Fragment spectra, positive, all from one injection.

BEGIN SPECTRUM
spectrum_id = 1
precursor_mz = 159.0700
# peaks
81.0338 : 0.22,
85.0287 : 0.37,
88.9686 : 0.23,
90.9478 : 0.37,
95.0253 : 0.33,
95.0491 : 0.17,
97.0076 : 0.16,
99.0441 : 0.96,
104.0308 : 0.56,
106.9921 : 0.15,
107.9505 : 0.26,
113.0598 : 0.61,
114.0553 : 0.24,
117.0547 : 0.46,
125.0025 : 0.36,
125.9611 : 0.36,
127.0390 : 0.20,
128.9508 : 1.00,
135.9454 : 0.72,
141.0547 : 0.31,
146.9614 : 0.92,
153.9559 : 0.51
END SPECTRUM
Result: Likely inorganic or metal-containing ion. A better scan would help confirm this. Confidence 0.78. Retention time: 119 s.

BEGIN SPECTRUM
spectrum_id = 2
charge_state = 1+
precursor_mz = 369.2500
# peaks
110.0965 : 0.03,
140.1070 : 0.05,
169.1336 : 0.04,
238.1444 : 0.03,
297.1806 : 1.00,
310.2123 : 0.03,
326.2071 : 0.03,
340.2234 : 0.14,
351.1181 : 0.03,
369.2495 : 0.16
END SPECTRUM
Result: Ion formula probably C18H33N4O4+. Another ion of the same compound would help confirm this. Confidence 0.57. Retention time: 120 s.
Assigned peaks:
369.2495: C18H33N4O4+ precursor
340.2234: C17H30N3O4+ (CH3N lost)
297.1806: C15H25N2O4+ (C3H8N2 lost)
140.1070: C8H14NO+

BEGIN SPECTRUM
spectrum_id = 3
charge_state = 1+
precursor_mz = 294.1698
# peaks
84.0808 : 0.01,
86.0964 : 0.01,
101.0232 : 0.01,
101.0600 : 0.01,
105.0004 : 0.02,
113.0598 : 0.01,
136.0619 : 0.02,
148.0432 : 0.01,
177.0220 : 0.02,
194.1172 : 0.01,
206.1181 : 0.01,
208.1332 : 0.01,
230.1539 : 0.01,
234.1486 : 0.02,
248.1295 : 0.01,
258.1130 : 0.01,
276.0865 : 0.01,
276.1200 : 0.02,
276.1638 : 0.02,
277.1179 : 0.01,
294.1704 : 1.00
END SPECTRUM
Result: Ion formula probably C16H24NO4+. Retention time: 120 s.

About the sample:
Source given for the study: environmental samples
Instrument: Q Exactive
Study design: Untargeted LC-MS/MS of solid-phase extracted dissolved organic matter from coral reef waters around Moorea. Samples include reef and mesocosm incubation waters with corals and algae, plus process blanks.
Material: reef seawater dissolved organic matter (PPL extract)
Setting: coral reef, Moorea
Extract: solid-phase extraction (PPL)
Study: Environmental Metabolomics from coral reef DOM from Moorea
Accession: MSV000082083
